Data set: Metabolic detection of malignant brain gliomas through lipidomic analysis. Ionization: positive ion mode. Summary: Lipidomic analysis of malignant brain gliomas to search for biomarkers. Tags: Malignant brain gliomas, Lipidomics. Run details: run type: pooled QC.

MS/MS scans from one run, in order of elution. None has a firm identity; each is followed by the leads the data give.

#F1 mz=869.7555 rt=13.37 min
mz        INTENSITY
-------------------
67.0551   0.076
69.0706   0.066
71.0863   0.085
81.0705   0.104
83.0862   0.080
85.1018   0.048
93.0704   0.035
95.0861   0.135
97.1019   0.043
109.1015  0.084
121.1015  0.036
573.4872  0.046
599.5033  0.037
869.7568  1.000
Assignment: Ion formula probably C54H102NaO6+.
Assigned peaks: 67.0551 C5H7+; 69.0706 C5H9+; 71.0863 C5H11+; 81.0705 C6H9+; 83.0862 C6H11+; 85.1018 C6H13+; 93.0704 C7H9+; 95.0861 C7H11+; 97.1019 C7H13+; 109.1015 C8H13+; 121.1015 C9H13+; 599.5033 C37H68NaO4+; 869.7568 C54H102NaO6+ (precursor)

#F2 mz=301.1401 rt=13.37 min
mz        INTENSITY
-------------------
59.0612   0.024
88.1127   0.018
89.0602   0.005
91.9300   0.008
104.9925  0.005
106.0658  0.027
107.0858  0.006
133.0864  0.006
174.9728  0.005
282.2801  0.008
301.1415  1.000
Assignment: Ion formula probably C16H22NaO4+. This scan alone may not settle the call.

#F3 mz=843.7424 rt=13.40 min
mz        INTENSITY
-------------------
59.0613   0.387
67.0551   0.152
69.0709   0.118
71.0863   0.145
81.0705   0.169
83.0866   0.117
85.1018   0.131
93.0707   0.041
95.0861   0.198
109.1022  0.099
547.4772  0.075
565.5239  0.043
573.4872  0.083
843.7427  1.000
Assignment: Ion formula C52H100NaO6+; adduct and structure open. Class: Glycerolipids. Another ion of the same compound would help confirm this.
Assigned peaks: 67.0551 C5H7+; 69.0709 C5H9+; 71.0863 C5H11+; 81.0705 C6H9+; 83.0866 C6H11+; 85.1018 C6H13+; 93.0707 C7H9+; 95.0861 C7H11+; 109.1022 C8H13+; 547.4772 C35H63O4+; 565.5239 C36H69O4+; 573.4872 C35H66NaO4+; 843.7427 C52H100NaO6+ (precursor)

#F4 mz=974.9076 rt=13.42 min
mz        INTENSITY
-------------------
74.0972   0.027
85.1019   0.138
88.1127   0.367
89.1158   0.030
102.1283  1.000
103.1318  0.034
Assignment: Low-mass fragments fit 102.1283 C6H16N+, 88.1127 C5H14N+, 85.1019 C6H13+.

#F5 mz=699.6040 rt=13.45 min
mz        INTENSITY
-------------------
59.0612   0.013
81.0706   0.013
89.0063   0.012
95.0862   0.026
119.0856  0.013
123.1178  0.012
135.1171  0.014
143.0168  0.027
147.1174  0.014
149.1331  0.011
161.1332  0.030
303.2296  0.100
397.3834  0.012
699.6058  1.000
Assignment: Tentatively SE 29:1/18:2, CCCCCC=CCC=CCCCCCCCC(=O)OC1CCC2(C)C(=CCC3C2CCC2(C)C(C(C)CCC(CC)C(C)C)CCC32)C1 or a related isomer (C47H80O2, [M+Na]+).
Assigned peaks: 81.0706 C6H9+; 95.0862 C7H11+; 119.0856 C9H11+; 123.1178 C9H15+; 135.1171 C10H15+; 147.1174 C11H15+; 149.1331 C11H17+; 161.1332 C12H17+; 303.2296 C18H32NaO2+; 699.6058 C47H80NaO2+ (precursor)
Structure candidates for C47H80O2 [M+Na]+, most likely first: SE 29:1/18:2, CCCCCC=CCC=CCCCCCCCC(=O)OC1CCC2(C)C(=CCC3C2CCC2(C)C(C(C)CCC(CC)C(C)C)CCC32)C1: 38%; not listed: 62%

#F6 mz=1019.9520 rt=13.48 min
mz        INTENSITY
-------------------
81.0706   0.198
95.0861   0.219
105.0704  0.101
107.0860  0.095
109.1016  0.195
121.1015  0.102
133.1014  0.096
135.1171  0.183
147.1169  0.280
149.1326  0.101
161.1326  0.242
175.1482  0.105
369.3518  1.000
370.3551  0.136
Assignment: Low-mass fragments fit 161.1326 C12H17+, 149.1326 C11H17+, 147.1169 C11H15+, 135.1171 C10H15+, 133.1014 C10H13+, 121.1015 C9H13+, 109.1016 C8H13+, 107.0860 C8H11+, 105.0704 C8H9+, 95.0861 C7H11+, 81.0706 C6H9+.

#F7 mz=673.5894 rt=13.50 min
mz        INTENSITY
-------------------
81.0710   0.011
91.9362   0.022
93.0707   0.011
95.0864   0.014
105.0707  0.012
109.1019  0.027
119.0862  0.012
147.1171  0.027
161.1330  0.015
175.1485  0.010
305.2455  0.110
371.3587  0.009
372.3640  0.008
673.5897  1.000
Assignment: Ion C45H78NaO2+, likely [M+Na]+ of C45H78O2; structure open. Class: Steroids and steroid derivatives.
Assigned peaks: 81.0710 C6H9+; 93.0707 C7H9+; 95.0864 C7H11+; 105.0707 C8H9+; 109.1019 C8H13+; 119.0862 C9H11+; 147.1171 C11H15+; 161.1330 C12H17+; 175.1485 C13H19+; 305.2455 C18H34NaO2+; 673.5897 C45H78NaO2+ (precursor)

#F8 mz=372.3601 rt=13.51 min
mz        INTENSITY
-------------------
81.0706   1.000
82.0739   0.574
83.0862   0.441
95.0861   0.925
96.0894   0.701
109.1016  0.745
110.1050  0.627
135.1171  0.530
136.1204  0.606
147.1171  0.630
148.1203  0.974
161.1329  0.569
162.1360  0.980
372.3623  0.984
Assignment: Low-mass fragments fit 161.1329 C12H17+, 147.1171 C11H15+, 135.1171 C10H15+, 109.1016 C8H13+, 95.0861 C7H11+, 83.0862 C6H11+, 81.0706 C6H9+.

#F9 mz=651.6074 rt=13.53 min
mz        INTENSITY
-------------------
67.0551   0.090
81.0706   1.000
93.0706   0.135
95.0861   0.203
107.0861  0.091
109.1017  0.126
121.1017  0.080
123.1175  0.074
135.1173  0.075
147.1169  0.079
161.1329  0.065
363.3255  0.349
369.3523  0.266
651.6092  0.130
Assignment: Tentatively the lipid CE 18:1 (C45H78O2, [M+H]+).
Assigned peaks: 67.0551 C5H7+; 81.0706 C6H9+; 93.0706 C7H9+; 95.0861 C7H11+; 107.0861 C8H11+; 109.1017 C8H13+; 121.1017 C9H13+; 123.1175 C9H15+; 135.1173 C10H15+; 147.1169 C11H15+; 161.1329 C12H17+; 363.3255 C24H43O2+; 369.3523 C27H45+; 651.6092 C45H79O2+ (precursor)

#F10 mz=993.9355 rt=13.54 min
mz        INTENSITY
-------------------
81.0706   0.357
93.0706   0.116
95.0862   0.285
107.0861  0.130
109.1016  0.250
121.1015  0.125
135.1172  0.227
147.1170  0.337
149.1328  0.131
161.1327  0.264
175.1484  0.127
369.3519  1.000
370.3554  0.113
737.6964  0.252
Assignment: Low-mass fragments fit 161.1327 C12H17+, 149.1328 C11H17+, 147.1170 C11H15+, 135.1172 C10H15+, 121.1015 C9H13+, 109.1016 C8H13+, 107.0861 C8H11+, 95.0862 C7H11+, 93.0706 C7H9+, 81.0706 C6H9+.

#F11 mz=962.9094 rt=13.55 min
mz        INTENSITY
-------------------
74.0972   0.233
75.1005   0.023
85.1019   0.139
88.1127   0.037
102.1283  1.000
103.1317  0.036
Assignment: Ion formula probably C61H120NO6+. This scan alone may not settle the call.
Assigned peaks: 85.1019 C6H13+

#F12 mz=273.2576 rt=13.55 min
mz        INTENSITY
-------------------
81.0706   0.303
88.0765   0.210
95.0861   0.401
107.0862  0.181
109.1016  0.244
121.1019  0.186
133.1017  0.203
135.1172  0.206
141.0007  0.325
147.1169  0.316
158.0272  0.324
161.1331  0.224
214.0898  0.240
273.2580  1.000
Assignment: Low-mass fragments fit 161.1331 C12H17+, 147.1169 C11H15+, 135.1172 C10H15+, 133.1017 C10H13+, 121.1019 C9H13+, 109.1016 C8H13+, 107.0862 C8H11+, 95.0861 C7H11+, 81.0706 C6H9+.

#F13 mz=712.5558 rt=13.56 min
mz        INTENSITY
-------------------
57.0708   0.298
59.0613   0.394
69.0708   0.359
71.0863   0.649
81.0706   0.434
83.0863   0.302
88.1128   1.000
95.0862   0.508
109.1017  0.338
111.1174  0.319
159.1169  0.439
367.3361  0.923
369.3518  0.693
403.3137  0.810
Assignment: Low-mass fragments fit 159.1169 C12H15+, 111.1174 C8H15+, 109.1017 C8H13+, 95.0862 C7H11+, 88.1128 C5H14N+, 83.0863 C6H11+, 81.0706 C6H9+, 71.0863 C5H11+, 69.0708 C5H9+, 59.0613 C2H7N2+, 57.0708 C4H9+.

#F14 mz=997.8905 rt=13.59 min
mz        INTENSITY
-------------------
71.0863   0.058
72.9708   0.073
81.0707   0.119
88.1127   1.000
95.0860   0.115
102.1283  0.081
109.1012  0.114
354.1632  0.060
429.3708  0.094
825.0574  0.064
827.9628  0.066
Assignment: Ion formula probably C63H117N2O6+. Another ion of the same compound would help confirm this.
Assigned peaks: 71.0863 C5H11+; 81.0707 C6H9+; 88.1127 C5H14N+; 95.0860 C7H11+; 102.1283 C6H16N+; 109.1012 C8H13+; 429.3708 C24H49N2O4+

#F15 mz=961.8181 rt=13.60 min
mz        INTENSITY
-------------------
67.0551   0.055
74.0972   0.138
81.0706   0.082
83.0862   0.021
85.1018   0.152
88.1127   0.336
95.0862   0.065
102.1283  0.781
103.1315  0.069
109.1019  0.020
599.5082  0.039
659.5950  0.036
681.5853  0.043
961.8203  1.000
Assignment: Ion formula C61H110NaO6+; adduct and structure open. Much of the strong signal is not assigned to this ion.

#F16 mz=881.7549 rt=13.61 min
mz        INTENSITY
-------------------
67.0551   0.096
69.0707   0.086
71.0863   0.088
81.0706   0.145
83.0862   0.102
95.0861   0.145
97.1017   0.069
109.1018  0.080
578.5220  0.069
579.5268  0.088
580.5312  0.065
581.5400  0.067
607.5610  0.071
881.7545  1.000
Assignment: Ion formula probably C55H102NaO6+.
Assigned peaks: 67.0551 C5H7+; 69.0707 C5H9+; 71.0863 C5H11+; 81.0706 C6H9+; 83.0862 C6H11+; 95.0861 C7H11+; 97.1017 C7H13+; 109.1018 C8H13+; 881.7545 C55H102NaO6+ (precursor)

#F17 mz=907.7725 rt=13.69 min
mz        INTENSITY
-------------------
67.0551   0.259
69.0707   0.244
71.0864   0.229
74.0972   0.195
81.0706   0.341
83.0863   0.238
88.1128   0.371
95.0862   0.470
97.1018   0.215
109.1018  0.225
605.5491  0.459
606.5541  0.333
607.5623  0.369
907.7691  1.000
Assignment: Low-mass fragments fit 109.1018 C8H13+, 97.1018 C7H13+, 95.0862 C7H11+, 88.1128 C5H14N+, 83.0863 C6H11+, 81.0706 C6H9+, 74.0972 C4H12N+, 71.0864 C5H11+, 69.0707 C5H9+, 67.0551 C5H7+.

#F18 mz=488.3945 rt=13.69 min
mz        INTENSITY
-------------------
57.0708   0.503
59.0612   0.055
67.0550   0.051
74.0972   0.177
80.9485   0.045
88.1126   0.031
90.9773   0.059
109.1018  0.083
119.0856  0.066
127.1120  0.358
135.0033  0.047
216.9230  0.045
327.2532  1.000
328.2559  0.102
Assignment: Ion formula probably C27H54NO6+.
Assigned peaks: 57.0708 C4H9+; 67.0550 C5H7+; 109.1018 C8H13+; 119.0856 C9H11+; 127.1120 C8H15O+; 327.2532 C19H35O4+

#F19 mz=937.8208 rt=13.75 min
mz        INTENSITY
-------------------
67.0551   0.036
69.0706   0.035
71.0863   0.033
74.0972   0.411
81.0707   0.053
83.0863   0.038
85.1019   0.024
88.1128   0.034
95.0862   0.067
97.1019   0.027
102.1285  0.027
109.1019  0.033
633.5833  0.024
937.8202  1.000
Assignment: Ion formula probably C59H110NaO6+. This scan alone may not settle the call.

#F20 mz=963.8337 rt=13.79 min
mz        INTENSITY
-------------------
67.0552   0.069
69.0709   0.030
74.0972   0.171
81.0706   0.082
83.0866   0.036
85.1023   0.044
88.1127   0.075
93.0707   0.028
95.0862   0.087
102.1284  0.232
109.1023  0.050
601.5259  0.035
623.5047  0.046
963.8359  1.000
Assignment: Ion formula probably C61H112NaO6+.

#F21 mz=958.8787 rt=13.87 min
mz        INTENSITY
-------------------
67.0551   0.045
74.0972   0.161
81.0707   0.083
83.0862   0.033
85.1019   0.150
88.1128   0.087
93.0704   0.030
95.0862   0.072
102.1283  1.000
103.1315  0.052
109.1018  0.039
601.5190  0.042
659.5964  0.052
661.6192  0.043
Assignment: Ion formula probably C61H116NO6+. Class: Glycerolipids. This scan alone may not settle the call.
Assigned peaks: 67.0551 C5H7+; 81.0707 C6H9+; 85.1019 C6H13+; 95.0862 C7H11+; 601.5190 C39H69O4+; 659.5964 C43H79O4+; 661.6192 C43H81O4+

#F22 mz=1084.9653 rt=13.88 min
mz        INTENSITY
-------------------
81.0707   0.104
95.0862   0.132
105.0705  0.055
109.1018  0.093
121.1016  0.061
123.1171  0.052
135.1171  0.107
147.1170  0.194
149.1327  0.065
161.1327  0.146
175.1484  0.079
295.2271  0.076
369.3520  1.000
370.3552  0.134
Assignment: Low-mass fragments fit 161.1327 C12H17+, 149.1327 C11H17+, 147.1170 C11H15+, 135.1171 C10H15+, 123.1171 C9H15+, 121.1016 C9H13+, 109.1018 C8H13+, 105.0705 C8H9+, 95.0862 C7H11+, 81.0707 C6H9+.

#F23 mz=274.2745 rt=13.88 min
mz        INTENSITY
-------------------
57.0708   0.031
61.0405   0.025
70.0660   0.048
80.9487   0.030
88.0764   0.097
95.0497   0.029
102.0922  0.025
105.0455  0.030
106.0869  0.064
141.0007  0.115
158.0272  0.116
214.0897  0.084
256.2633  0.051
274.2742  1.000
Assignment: Ion formula C16H36NO2+; adduct and structure open.

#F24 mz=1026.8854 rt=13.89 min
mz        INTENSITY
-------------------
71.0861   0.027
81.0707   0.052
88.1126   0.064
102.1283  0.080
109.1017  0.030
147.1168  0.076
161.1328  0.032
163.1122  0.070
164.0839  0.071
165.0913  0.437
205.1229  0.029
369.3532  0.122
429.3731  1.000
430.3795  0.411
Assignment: Low-mass fragments fit 147.1168 C11H15+, 102.1283 C6H16N+, 88.1126 C5H14N+, 81.0707 C6H9+.

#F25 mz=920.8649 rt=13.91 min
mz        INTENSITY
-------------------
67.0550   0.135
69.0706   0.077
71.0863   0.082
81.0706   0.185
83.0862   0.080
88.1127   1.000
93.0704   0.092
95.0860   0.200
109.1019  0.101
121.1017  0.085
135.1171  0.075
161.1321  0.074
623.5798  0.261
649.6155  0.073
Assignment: Ion formula probably C58H114NO6+.
Assigned peaks: 67.0550 C5H7+; 69.0706 C5H9+; 71.0863 C5H11+; 81.0706 C6H9+; 83.0862 C6H11+; 93.0704 C7H9+; 95.0860 C7H11+; 109.1019 C8H13+; 121.1017 C9H13+; 135.1171 C10H15+; 161.1321 C12H17+; 649.6155 C42H81O4+

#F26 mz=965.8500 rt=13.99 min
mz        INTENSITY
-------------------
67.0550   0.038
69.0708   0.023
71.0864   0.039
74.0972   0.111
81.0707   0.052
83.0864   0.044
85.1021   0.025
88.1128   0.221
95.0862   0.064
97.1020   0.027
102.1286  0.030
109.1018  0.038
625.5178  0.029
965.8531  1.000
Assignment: Ion formula probably C61H114NaO6+. Class: Glycerolipids.
Assigned peaks: 67.0550 C5H7+; 69.0708 C5H9+; 71.0864 C5H11+; 81.0707 C6H9+; 83.0864 C6H11+; 85.1021 C6H13+; 95.0862 C7H11+; 97.1020 C7H13+; 109.1018 C8H13+; 625.5178 C39H70NaO4+; 965.8531 C61H114NaO6+ (precursor)

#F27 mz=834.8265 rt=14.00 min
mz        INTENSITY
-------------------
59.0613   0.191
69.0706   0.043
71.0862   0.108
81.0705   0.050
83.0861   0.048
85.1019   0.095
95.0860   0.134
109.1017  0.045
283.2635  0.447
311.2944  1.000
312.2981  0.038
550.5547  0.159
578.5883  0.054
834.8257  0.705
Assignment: Low-mass fragments fit 95.0860 C7H11+, 85.1019 C6H13+, 81.0705 C6H9+, 71.0862 C5H11+, 59.0613 C2H7N2+.

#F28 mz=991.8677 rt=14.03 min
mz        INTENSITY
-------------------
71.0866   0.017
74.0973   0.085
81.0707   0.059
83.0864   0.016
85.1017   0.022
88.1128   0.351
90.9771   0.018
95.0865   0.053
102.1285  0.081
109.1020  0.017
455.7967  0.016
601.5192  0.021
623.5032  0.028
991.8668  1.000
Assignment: Ion formula probably C63H116NaO6+.

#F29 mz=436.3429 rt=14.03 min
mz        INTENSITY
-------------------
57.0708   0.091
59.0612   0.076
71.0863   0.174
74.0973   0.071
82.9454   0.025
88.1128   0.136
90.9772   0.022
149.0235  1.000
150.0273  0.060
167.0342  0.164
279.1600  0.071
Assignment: Ion C26H46NO4+, likely [M+NH4]+ of C26H42O4; structure open. Class: Benzene and substituted derivatives.
Assigned peaks: 57.0708 C4H9+; 71.0863 C5H11+; 149.0235 C8H5O3+; 167.0342 C8H7O4+; 279.1600 C16H23O4+
Structure candidates for C26H42O4 [M+NH4]+, most likely first: Dinonyl phthalate, CCCCCCCCCOC(=O)c1ccccc1C(=O)OCCCCCCCCC: 11%; Octyl decyl phthalate, CCCCCCCCCCOC(=O)c1ccccc1C(=O)OCCCCCCCC: 5%; 1-O-heptyl 2-O-undecyl benzene-1,2-dicarboxylate, CCCCCCCCCCCOC(=O)c1ccccc1C(=O)OCCCCCCC: 4%; bis(2-ethylheptyl) benzene-1,2-dicarboxylate, CCCCCC(CC)COC(=O)c1ccccc1C(=O)OCC(CC)CCCCC: 3%; not listed: 77%
